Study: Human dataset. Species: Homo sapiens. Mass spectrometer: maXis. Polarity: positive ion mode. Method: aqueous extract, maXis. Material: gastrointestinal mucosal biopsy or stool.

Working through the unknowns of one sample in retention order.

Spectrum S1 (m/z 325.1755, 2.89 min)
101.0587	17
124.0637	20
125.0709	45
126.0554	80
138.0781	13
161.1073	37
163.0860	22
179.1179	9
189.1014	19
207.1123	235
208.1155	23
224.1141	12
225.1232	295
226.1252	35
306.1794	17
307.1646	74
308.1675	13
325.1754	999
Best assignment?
Ion formula probably C16H25N2O5+. This scan alone may not settle the call.
Peak formulas, by exact mass: m/z 101.0587 C5H9O2+ | m/z 125.0709 C6H9N2O+ | m/z 126.0554 C6H8NO2+ | m/z 161.1073 C10H13N2+ | m/z 163.0860 C9H11N2O+ | m/z 189.1014 C11H13N2O+ | m/z 207.1123 C11H15N2O2+ | m/z 225.1232 C11H17N2O3+ | m/z 307.1646 C16H23N2O4+ | m/z 325.1754 precursor

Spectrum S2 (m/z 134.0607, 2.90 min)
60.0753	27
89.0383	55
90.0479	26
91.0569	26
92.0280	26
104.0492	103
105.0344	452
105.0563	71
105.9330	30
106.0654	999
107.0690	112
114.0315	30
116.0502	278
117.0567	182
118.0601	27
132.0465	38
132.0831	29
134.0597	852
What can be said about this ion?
Mass differences fit H2O to 116.0502, CO to 106.0654. Small ions: 116.0502 C8H6N+, 106.0654 C7H8N+, 104.0492 C7H6N+, 89.0383 C7H5+.

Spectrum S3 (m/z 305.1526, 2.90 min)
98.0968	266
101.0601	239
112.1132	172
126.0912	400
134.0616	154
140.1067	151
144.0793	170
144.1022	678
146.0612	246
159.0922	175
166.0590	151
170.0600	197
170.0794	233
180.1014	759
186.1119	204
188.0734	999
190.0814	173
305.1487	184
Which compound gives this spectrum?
Small ions: 144.1022 C7H14NO2+, 101.0601 C5H9O2+, 98.0968 C6H12N+.

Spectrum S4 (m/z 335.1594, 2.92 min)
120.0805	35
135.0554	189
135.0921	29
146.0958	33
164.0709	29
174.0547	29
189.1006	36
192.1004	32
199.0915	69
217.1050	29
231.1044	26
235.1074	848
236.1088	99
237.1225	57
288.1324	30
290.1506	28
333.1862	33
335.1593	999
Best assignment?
Likely formula C17H22N2O5 ([M+H]+, ion C17H23N2O5+).
Peak formulas, by exact mass: m/z 120.0805 C8H10N+ | m/z 135.0554 C7H7N2O+ | m/z 235.1074 C12H15N2O3+ | m/z 237.1225 C12H17N2O3+ | m/z 335.1593 precursor

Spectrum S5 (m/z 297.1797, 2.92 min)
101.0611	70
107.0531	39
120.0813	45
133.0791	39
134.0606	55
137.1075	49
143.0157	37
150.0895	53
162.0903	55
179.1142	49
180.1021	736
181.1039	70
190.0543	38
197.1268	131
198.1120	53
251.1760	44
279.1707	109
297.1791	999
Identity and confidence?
Likely formula C15H24N2O4 ([M+H]+, ion C15H25N2O4+).
Peak formulas, by exact mass: m/z 120.0813 C8H10N+ | m/z 134.0606 C8H8NO+ | m/z 137.1075 C8H13N2+ | m/z 162.0903 C10H12NO+ | m/z 180.1021 C10H14NO2+ | m/z 198.1120 C10H16NO3+ | m/z 251.1760 C14H23N2O2+ | m/z 279.1707 C15H23N2O3+ | m/z 297.1791 precursor

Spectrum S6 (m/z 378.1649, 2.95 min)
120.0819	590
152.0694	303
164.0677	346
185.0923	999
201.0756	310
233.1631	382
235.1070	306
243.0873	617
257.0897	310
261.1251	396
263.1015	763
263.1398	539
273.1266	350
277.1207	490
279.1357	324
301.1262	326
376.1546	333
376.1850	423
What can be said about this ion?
Ion formula probably C18H24N3O6+.
Peak formulas, by exact mass: m/z 185.0923 C8H13N2O3+ | m/z 201.0756 C9H13O5+ | m/z 235.1070 C12H15N2O3+ | m/z 243.0873 C11H15O6+ | m/z 257.0897 C11H15NO6+• | m/z 261.1251 C17H15N3+• | m/z 263.1015 C13H15N2O4+ | m/z 263.1398 C14H19N2O3+ | m/z 277.1207 C17H15N3O+• | m/z 279.1357 C17H17N3O+• | m/z 301.1262 C12H19N3O6+•
Structure candidates for C18H23N3O6 [M+H]+, most likely first: Asp-Phe-Pro, NC(CC(=O)O)C(=O)NC(Cc1ccccc1)C(=O)N1CCCC1C(=O)O, p=0.05 | COc1ccc(N2CC(C(=O)NC(C)C(=O)NC(C)C(=O)O)CC2=O)cc1, p=0.04 | Phe-Asp-Pro, NC(Cc1ccccc1)C(=O)NC(CC(=O)O)C(=O)N1CCCC1C(=O)O, p=0.04 | none of these, p=0.87

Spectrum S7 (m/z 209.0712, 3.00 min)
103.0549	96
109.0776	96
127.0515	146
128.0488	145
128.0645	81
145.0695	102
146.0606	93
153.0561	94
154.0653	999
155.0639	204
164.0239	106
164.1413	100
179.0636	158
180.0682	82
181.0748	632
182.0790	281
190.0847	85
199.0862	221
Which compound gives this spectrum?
Likely formula C13H8N2O ([M+H]+, ion C13H9N2O+). This scan alone may not settle the call.
Peak formulas, by exact mass: m/z 128.0488 C9H6N+ | m/z 154.0653 C11H8N+ | m/z 181.0748 C12H9N2+

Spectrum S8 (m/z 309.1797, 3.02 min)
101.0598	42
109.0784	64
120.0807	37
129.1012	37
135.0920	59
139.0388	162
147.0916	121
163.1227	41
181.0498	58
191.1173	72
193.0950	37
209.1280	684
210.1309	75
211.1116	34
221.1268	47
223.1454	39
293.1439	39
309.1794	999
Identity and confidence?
Ion formula probably C16H25N2O4+.
Peak formulas, by exact mass: m/z 101.0598 C5H9O2+ | m/z 120.0807 C8H10N+ | m/z 129.1012 C6H13N2O+ | m/z 135.0920 C8H11N2+ | m/z 139.0388 C7H7O3+ | m/z 147.0916 C9H11N2+ | m/z 163.1227 C10H15N2+ | m/z 181.0498 C9H9O4+ | m/z 191.1173 C11H15N2O+ | m/z 209.1280 C11H17N2O2+ | m/z 211.1116 C15H15O+ | m/z 309.1794 precursor

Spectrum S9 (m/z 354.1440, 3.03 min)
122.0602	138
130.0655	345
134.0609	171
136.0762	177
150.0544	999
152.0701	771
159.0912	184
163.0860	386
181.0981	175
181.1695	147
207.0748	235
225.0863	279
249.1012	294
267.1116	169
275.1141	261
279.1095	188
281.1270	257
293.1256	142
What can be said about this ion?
Likely formula C19H19N3O4 ([M+H]+, ion C19H20N3O4+).
Peak formulas, by exact mass: m/z 122.0602 C7H8NO+ | m/z 130.0655 C9H8N+ | m/z 136.0762 C8H10NO+ | m/z 150.0544 C8H8NO2+ | m/z 152.0701 C8H10NO2+ | m/z 159.0912 C10H11N2+ | m/z 163.0860 C9H11N2O+ | m/z 225.0863 C10H13N2O4+ | m/z 249.1012 C16H13N2O+ | m/z 267.1116 C16H15N2O2+ | m/z 275.1141 C15H17NO4+• | m/z 281.1270 C17H17N2O2+
Structure candidates for C19H19N3O4 [M+H]+, most likely first: Cc1ncc(CO)c(C2NC(C(=O)O)Cc3c2[nH]c2ccccc32)c1O, p=0.46 | Cc1ncc(CO)c(C=NC(Cc2c[nH]c3ccccc23)C(=O)O)c1O, p=0.09 | O=C(O)C1=CC(=CC=NC(Cc2c[nH]c3ccccc23)C(=O)O)CCN1, p=0.03 | none of these, p=0.42

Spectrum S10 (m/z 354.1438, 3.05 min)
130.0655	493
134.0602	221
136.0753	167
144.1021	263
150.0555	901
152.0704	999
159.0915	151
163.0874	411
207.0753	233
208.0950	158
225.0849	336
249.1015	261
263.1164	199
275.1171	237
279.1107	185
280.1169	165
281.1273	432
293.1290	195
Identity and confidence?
Likely formula C19H19N3O4 ([M+H]+, ion C19H20N3O4+).
Peak formulas, by exact mass: m/z 130.0655 C9H8N+ | m/z 134.0602 C8H8NO+ | m/z 136.0753 C8H10NO+ | m/z 144.1021 C7H14NO2+ | m/z 150.0555 C8H8NO2+ | m/z 152.0704 C8H10NO2+ | m/z 159.0915 C10H11N2+ | m/z 163.0874 C9H11N2O+ | m/z 207.0753 C10H11N2O3+ | m/z 249.1015 C16H13N2O+ | m/z 263.1164 C17H15N2O+ | m/z 275.1171 C18H15N2O+ | m/z 281.1273 C17H17N2O2+ | m/z 293.1290 C18H17N2O2+
Structure candidates for C19H19N3O4 [M+H]+, most likely first: Cc1ncc(CO)c(C2NC(C(=O)O)Cc3c2[nH]c2ccccc32)c1O, p=0.46 | Cc1ncc(CO)c(C=NC(Cc2c[nH]c3ccccc23)C(=O)O)c1O, p=0.09 | O=C(O)C1=CC(=CC=NC(Cc2c[nH]c3ccccc23)C(=O)O)CCN1, p=0.03 | none of these, p=0.42

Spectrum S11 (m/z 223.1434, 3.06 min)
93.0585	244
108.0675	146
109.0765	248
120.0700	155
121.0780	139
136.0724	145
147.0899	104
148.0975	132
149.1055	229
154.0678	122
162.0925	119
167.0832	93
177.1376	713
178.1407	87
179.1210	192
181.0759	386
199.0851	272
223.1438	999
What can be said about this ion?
Ion formula probably C12H19N2O2+.

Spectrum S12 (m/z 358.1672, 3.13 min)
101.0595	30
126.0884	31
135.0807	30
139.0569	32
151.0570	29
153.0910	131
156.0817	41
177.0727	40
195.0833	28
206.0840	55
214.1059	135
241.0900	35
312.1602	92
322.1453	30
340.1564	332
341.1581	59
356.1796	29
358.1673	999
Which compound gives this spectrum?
Mass differences fit H2O to 340.1564. Small ions: 135.0807 C9H11O+.

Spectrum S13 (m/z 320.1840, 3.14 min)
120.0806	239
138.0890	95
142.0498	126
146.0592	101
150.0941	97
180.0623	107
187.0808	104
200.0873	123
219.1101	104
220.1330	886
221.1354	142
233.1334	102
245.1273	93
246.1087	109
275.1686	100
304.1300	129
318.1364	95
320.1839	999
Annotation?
Likely formula C18H25NO4 ([M+H]+, ion C18H26NO4+).
Peak formulas, by exact mass: m/z 120.0806 C8H10N+ | m/z 142.0498 C6H8NO3+ | m/z 146.0592 C9H8NO+ | m/z 220.1330 C13H18NO2+ | m/z 320.1839 precursor

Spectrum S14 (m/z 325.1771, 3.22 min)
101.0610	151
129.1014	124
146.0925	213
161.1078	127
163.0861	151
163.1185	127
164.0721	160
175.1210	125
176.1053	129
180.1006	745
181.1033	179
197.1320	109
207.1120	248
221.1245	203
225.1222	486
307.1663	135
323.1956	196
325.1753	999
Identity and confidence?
Mass differences fit H2O to 307.1663.

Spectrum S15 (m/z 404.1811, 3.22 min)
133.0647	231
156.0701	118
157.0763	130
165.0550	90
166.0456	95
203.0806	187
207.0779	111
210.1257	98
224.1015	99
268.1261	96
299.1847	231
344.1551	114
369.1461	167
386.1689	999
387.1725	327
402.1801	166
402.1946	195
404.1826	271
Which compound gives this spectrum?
Mass differences fit H2O + NH3 to 369.1461.
